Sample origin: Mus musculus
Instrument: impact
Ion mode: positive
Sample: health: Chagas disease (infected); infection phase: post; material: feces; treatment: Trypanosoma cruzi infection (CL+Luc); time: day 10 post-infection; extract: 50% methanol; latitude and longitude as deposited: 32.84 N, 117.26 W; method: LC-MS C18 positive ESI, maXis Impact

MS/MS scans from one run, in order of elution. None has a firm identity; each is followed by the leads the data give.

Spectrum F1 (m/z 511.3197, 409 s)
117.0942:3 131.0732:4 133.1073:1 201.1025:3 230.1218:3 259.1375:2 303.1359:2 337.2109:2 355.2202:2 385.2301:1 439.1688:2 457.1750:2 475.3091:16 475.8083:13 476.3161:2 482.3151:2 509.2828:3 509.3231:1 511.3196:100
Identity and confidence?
Ion formula probably C26H49NaO6P+. Another ion of the same compound would help confirm this.

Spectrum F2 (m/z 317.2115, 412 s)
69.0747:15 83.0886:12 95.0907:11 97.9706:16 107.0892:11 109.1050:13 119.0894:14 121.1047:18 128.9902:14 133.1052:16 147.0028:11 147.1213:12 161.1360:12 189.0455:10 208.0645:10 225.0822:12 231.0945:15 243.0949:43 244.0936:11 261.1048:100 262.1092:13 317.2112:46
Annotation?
Ion formula C20H29O3+; adduct and structure open. This scan alone may not settle the call. Much of the strong signal is not assigned to this ion.

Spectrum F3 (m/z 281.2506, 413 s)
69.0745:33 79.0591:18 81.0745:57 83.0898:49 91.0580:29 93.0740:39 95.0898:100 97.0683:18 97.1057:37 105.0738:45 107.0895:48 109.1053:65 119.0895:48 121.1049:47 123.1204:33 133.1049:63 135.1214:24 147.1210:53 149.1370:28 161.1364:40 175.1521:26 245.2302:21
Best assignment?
Ion formula C18H33O2+; adduct and structure open. Much of the strong signal is not assigned to this ion.

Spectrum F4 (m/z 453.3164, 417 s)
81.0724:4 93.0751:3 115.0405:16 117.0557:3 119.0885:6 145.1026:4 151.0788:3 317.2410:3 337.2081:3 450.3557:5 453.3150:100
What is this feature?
Unknown.

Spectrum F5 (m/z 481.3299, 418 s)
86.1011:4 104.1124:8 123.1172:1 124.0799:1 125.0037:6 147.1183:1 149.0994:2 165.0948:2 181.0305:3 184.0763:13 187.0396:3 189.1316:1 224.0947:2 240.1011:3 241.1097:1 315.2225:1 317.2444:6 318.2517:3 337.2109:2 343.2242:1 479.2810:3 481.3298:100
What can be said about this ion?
Unassigned.

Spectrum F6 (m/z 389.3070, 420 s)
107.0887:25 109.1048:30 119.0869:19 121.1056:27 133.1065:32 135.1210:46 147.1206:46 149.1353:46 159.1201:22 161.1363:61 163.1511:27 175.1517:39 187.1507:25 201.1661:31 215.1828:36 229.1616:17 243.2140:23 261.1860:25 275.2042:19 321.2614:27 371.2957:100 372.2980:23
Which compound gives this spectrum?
Likely Methyl Deoxycholate, COC(=O)CCC(C)C1CCC2C3CCC4CC(O)CCC4(C)C3CC(O)C12C or a close isomer (C25H42O4, [M+H-H2O]+). Much of the strong signal is not assigned to this ion.

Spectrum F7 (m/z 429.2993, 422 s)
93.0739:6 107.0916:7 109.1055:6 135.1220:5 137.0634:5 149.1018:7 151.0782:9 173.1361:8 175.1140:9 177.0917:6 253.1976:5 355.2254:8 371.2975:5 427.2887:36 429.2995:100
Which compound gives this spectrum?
Ion formula probably C25H42NaO4+. This scan alone may not settle the call.

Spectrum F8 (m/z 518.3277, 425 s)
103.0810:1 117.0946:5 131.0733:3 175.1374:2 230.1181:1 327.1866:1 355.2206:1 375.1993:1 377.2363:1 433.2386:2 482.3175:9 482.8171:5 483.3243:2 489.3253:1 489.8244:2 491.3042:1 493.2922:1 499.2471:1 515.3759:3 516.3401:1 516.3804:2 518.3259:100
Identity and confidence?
Ion formula probably C26H49NO7P+. This scan alone may not settle the call.

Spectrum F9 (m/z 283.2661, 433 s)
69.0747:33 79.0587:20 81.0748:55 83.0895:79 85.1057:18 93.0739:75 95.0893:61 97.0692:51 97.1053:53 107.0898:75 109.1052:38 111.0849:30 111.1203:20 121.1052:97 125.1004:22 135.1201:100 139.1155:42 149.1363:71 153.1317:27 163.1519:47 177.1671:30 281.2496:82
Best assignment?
Ion formula probably C18H35O2+. This scan alone may not settle the call. Much of the strong signal is not assigned to this ion.

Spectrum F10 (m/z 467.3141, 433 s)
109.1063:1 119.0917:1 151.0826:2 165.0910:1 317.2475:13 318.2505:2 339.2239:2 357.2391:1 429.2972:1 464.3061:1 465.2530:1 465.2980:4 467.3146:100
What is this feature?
Ion formula probably C28H44NaO4+. This scan alone may not settle the call. (p = 0.78).
Peaks:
  m/z 467.3146 C28H44NaO4+ precursor
  m/z 429.2972 C25H42NaO4+
  m/z 357.2391 C21H34NaO3+

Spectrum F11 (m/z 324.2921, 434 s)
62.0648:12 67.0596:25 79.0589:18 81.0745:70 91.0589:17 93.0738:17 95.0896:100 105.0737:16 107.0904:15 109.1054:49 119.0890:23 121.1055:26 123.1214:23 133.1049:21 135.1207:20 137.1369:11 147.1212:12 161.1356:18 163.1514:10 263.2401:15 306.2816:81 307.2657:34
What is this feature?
Ion formula probably C20H38NO2+. This scan alone may not settle the call. Much of the strong signal is not assigned to this ion.

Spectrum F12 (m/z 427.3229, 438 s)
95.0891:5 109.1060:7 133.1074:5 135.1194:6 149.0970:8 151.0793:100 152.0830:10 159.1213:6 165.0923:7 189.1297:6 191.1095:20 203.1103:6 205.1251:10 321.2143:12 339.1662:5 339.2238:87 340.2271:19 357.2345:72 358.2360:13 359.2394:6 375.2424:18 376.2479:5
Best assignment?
Ion formula probably C28H43O3+. Much of the strong signal is not assigned to this ion.

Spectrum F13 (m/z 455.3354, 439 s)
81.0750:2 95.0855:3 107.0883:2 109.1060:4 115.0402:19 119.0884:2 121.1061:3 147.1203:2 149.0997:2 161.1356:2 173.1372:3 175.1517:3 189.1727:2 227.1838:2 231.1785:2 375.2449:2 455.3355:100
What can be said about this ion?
Ion formula C24H48NaO6+; adduct and structure open. This scan alone may not settle the call.

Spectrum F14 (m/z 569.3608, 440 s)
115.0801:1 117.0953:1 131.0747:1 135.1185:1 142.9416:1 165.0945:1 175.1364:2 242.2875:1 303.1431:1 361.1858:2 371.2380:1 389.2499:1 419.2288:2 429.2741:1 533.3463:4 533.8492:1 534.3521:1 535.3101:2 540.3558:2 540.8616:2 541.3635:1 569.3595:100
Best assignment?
Mass differences fit CO to 541.3635.

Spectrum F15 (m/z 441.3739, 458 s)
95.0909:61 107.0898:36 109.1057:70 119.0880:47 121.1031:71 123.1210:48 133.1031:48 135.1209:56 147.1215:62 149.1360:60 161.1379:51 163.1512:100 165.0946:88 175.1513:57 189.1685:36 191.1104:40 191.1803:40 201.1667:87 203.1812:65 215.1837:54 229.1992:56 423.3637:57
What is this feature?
Ion formula C30H49O2+; adduct and structure open. Much of the strong signal is not assigned to this ion.

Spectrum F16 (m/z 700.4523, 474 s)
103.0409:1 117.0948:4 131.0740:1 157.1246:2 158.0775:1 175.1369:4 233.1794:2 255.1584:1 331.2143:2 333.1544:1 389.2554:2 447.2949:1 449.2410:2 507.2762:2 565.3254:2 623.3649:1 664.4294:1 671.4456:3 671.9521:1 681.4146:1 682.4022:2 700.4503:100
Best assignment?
Mass differences fit 2 H2O to 664.4294.

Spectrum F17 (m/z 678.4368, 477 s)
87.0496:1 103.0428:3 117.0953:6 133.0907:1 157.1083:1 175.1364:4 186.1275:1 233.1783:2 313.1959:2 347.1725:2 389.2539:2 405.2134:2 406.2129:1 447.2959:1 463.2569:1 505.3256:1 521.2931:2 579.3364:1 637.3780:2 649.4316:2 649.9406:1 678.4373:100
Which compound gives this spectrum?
Not annotated.

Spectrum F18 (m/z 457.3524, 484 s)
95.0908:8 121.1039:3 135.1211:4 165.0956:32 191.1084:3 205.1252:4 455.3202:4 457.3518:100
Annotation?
Ion formula probably C26H49O6+. This scan alone may not settle the call.

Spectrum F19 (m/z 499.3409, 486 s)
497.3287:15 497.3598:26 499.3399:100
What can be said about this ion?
C29H48NaO5+; most likely C29H48O5 as [M+Na]+. No structure assigned.

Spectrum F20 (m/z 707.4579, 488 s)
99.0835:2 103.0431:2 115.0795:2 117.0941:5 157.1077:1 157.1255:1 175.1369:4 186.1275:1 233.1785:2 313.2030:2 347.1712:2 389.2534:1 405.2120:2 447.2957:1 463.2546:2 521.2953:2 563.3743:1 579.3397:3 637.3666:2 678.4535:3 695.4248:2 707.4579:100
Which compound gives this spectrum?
Ion formula probably C34H68NaO13+. This scan alone may not settle the call.

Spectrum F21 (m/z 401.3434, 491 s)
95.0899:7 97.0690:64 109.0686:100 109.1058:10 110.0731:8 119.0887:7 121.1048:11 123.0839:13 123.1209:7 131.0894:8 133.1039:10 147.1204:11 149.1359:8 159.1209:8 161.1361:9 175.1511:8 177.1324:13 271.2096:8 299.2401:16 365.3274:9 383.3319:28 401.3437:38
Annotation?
C27H45O2+; most likely C27H44O2 as [M+H]+. No structure assigned. Much of the strong signal is not assigned to this ion.

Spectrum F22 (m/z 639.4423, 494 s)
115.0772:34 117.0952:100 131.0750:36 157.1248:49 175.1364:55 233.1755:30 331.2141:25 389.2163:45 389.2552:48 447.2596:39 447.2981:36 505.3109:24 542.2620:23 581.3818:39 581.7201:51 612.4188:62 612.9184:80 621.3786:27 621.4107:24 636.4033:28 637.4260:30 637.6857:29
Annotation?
No confident match or formula.
